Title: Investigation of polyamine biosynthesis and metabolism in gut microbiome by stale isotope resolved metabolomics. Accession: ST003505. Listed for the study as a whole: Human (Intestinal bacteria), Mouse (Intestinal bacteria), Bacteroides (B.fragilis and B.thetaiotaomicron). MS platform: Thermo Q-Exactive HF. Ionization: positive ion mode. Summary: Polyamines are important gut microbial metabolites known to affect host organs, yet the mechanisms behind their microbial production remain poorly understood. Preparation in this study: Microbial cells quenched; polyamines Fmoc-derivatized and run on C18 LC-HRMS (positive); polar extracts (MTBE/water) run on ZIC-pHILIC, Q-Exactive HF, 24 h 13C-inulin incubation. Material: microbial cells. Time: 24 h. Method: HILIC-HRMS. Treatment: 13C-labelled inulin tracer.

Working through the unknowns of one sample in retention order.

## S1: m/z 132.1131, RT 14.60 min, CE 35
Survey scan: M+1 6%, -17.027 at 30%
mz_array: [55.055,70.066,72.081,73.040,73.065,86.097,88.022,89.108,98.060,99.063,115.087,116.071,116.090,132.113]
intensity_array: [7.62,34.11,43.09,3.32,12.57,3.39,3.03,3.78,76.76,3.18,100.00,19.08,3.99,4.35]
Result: [M+H]+ of C5H13N3O; best candidate, uncertain: N-carbamoylputrescine, NCCCCNC(N)=O. Likely class: Carboximidic acids and derivatives.
Structure candidates for C5H13N3O [M+H]+, most likely first: N-carbamoylputrescine, NCCCCNC(N)=O (0.67); something else (0.33)
Peaks: 55.055 = C4H7+ (CH7N3O lost); 70.066 = C4H8N+ (CH6N2O lost); 72.081 = C4H10N+ (CH4N2O lost); 73.065 = C4H9O+ (CH5N3 lost); 115.087 = C5H11N2O+ (NH3 lost); 132.113 = C5H14N3O+ precursor

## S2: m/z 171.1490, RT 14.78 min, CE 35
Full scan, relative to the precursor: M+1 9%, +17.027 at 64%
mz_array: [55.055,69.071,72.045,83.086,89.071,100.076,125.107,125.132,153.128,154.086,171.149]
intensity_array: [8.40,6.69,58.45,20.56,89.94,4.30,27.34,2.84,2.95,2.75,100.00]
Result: Likely formula C9H18N2O ([M+H]+, ion C9H19N2O+).
Structure candidates for C9H18N2O [M+H]+, most likely first: 3-Cyclohexyl-1,1-dimethylurea, CN(C)C(=O)NC1CCCCC1 (0.27); something else (0.73)
Peaks: 55.055 = C4H7+ (C5H12N2O lost); 69.071 = C5H9+ (C4H10N2O lost); 72.045 = C3H6NO+ (C6H13N lost); 83.086 = C6H11+ (C3H8N2O lost); 89.071 = C3H9N2O+ (C6H10 lost); 100.076 = C5H10NO+ (C4H9N lost); 125.107 = C7H13N2+ (C2H6O lost); 171.149 = C9H19N2O+ precursor

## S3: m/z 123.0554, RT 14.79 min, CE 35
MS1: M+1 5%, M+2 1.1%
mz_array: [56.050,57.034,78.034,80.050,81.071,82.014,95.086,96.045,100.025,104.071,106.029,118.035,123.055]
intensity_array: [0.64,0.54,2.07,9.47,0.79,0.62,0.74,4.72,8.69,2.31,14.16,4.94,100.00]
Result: [M+H]+ of C6H6N2O, probably Nicotinamide, NC(=O)c1cccnc1. Likely class: Pyridines and derivatives.
Structure candidates for C6H6N2O [M+H]+, most likely first: Nicotinamide, NC(=O)c1cccnc1 (0.75); 4H-pyridine-4-carboxamide, NC(=O)C1C=C=NC=C1 (0.12); 5-methanimidoyl-1H-pyridin-2-one, N=Cc1ccc(=O)[nH]c1 (0.05); something else (0.08)
Peaks: 56.050 = C3H6N+ (C3HNO lost); 78.034 = C5H4N+ (CH3NO lost); 80.050 = C5H6N+ (HNCO lost); 96.045 = C5H6NO+ (HCN lost); 106.029 = C6H4NO+ (NH3 lost); 123.055 = C6H7N2O+ precursor

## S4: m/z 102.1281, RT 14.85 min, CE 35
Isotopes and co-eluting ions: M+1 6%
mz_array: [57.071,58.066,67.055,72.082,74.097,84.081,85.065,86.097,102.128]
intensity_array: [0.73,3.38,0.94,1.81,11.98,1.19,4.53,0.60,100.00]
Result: [M+H]+ of C6H15N, probably Triethylamine, CCN(CC)CC. Likely class: Organonitrogen compounds.
Structure candidates for C6H15N [M+H]+, most likely first: Triethylamine, CCN(CC)CC (0.75); something else (0.25)
Peaks: 57.071 = C4H9+ (C2H7N lost); 58.066 = C3H8N+ (C3H8 lost); 72.082 = C4H10N+ (C2H6 lost); 74.097 = C4H12N+ (C2H4 lost); 86.097 = C5H12N+ (CH4 lost); 102.128 = C6H16N+ precursor

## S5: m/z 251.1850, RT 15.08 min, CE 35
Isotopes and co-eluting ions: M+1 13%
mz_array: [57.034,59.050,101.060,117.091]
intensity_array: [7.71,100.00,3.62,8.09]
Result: [M+H]+ of C12H26O5; a weak lead is Tetrapropylene glycol, CC(O)COC(C)COC(C)COC(C)CO or something close to it. Likely class: Organooxygen compounds.
Structure candidates for C12H26O5 [M+H]+, most likely first: Tetrapropylene glycol, CC(O)COC(C)COC(C)COC(C)CO (0.33); CC(O)COCC(C)OC(C)COCC(C)O (0.07); 1-[2-[2-(2-hydroxypropoxy)propoxy]propoxy]propan-2-ol, CC(O)COCC(C)OCC(C)OCC(C)O (0.06); 3-[3-[3-(3-hydroxypropoxy)propoxy]propoxy]propan-1-ol, OCCCOCCCOCCCOCCCO (0.04); something else (0.50)
Peaks: 57.034 = C3H5O+ (C9H22O4 lost); 59.050 = C3H7O+ (C9H20O4 lost); 117.091 = C6H13O2+ (C6H14O3 lost)

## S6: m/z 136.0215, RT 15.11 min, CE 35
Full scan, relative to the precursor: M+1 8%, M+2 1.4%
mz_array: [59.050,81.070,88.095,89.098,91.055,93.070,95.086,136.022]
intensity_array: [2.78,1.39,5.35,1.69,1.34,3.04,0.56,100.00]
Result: No confident formula. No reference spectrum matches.

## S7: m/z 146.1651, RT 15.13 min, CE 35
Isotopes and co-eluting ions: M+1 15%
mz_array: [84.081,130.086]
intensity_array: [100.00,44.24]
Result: Ion formula C7H20N3+; adduct and structure open. A better scan would help confirm this. Much of the strong signal is not assigned to this ion.

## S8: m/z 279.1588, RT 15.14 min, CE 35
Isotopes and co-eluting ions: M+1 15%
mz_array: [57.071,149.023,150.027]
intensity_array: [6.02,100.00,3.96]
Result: [M+H]+ of C16H22O4; a weak lead is Dibutyl phthalate, CCCCOC(=O)c1ccccc1C(=O)OCCCC or something close to it. Likely class: Benzene and substituted derivatives.
Structure candidates for C16H22O4 [M+H]+, most likely first: Dibutyl phthalate, CCCCOC(=O)c1ccccc1C(=O)OCCCC (0.55); Diisobutyl phthalate, CC(C)COC(=O)c1ccccc1C(=O)OCC(C)C (0.11); something else (0.34)
Peaks: 57.071 = C4H9+; 149.023 = C8H5O3+ (C8H18O lost)
